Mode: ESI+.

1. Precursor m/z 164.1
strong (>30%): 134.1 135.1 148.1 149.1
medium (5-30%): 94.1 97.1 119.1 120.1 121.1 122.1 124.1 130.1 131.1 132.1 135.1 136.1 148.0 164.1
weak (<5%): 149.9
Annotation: C11H18N+; most likely C11H17N as [M+H]+. No structure assigned. Observed at 712 s.

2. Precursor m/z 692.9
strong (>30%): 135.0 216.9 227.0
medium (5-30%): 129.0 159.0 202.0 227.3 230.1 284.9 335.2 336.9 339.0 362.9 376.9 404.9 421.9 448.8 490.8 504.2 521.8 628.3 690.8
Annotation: Likely inorganic or metal-containing ion. (p = 0.65). Observed at 693 s.

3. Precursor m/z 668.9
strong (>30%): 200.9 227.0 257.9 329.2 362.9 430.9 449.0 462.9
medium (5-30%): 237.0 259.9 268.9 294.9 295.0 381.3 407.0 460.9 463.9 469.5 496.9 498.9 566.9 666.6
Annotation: Likely inorganic or metal-containing ion. (p = 0.65). Observed at 714 s.

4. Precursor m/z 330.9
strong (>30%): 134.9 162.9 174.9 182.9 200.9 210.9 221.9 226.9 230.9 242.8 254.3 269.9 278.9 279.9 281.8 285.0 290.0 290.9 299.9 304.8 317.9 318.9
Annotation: Likely inorganic or metal-containing ion. (p = 0.65). Observed at 806 s.

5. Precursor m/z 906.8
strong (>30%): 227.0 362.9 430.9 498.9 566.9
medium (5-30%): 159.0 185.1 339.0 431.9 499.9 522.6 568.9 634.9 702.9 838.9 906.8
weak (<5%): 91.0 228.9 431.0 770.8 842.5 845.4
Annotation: Reads as salt cluster ion (C13H13O26Na14+). (p = 0.90). Observed at 789 s.

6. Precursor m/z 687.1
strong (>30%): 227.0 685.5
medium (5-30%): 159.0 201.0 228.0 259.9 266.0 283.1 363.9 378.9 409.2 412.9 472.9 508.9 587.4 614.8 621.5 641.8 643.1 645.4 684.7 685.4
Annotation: Likely inorganic or metal-containing ion. (p = 0.65). Observed at 643 s.

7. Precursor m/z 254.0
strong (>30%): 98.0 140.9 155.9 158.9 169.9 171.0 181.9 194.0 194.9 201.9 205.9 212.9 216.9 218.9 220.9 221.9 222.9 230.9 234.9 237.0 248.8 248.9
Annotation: Likely inorganic or metal-containing ion. (p = 0.65). Observed at 820 s.

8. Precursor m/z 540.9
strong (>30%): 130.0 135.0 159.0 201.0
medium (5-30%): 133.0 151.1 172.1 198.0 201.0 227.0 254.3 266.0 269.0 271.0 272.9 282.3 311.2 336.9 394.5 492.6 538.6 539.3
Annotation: Likely inorganic or metal-containing ion. (p = 0.65). Observed at 740 s.

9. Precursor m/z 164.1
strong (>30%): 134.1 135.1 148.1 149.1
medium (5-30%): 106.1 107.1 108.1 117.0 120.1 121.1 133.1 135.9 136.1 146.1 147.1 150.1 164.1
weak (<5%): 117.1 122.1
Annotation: C11H18N+; most likely C11H17N as [M+H]+. No structure assigned. Observed at 745 s.

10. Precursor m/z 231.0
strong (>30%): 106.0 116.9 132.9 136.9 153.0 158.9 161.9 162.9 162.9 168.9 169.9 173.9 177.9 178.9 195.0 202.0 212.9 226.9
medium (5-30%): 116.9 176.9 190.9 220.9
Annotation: Likely inorganic or metal-containing ion. (p = 0.65). Observed at 807 s.

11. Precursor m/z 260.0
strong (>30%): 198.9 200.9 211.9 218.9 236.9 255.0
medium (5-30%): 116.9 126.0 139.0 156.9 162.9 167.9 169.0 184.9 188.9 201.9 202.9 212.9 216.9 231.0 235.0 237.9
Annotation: Likely inorganic or metal-containing ion. (p = 0.65). Observed at 807 s.

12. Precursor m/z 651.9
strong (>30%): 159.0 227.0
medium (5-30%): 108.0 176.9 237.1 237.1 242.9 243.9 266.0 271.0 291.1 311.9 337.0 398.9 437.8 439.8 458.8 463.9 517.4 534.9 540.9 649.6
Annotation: Likely inorganic or metal-containing ion. (p = 0.65). Observed at 651 s.

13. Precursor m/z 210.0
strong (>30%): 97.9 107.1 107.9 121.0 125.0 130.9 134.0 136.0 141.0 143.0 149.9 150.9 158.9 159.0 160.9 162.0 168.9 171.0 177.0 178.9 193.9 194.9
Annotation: Likely inorganic or metal-containing ion. (p = 0.65). Observed at 807 s.

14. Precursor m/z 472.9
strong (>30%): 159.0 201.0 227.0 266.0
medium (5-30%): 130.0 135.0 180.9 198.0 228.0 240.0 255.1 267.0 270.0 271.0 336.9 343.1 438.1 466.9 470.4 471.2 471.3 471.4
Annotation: Likely inorganic or metal-containing ion. (p = 0.65). Observed at 693 s.

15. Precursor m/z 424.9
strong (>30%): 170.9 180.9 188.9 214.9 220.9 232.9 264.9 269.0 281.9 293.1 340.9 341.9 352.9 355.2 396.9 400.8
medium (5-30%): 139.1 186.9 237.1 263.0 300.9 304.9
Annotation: Likely inorganic or metal-containing ion. (p = 0.65). Observed at 794 s.

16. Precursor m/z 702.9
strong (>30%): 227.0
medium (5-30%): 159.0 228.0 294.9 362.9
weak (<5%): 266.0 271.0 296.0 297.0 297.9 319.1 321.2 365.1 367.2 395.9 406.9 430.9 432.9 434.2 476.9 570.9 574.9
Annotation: Reads as salt cluster ion (C10O10F15Na6+). (p = 0.64). Observed at 689 s.

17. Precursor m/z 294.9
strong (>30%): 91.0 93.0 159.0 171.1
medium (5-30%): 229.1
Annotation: Likely inorganic or metal-containing ion. (p = 0.65). Observed at 670 s.

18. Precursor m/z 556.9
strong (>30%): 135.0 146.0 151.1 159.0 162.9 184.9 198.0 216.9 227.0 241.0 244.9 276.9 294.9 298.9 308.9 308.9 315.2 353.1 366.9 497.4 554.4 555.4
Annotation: Likely inorganic or metal-containing ion. (p = 0.65). Observed at 664 s.

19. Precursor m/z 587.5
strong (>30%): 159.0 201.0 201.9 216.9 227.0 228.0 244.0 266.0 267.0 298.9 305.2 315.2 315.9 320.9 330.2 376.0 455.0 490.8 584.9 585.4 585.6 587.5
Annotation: Likely inorganic or metal-containing ion. (p = 0.65). Observed at 742 s.

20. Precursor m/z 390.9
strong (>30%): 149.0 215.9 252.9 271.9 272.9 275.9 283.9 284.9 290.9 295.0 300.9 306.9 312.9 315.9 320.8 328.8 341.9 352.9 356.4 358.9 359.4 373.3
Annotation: Likely inorganic or metal-containing ion. (p = 0.65). Observed at 817 s.

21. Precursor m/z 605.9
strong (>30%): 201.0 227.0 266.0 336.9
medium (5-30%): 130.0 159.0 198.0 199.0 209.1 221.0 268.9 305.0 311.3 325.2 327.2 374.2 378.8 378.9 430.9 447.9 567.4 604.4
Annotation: Likely inorganic or metal-containing ion. (p = 0.65). Observed at 689 s.

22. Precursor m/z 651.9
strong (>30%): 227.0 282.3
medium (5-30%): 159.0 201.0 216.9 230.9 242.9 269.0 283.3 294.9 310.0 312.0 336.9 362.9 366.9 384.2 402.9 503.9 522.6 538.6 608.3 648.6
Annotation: Likely inorganic or metal-containing ion. (p = 0.65). Observed at 693 s.
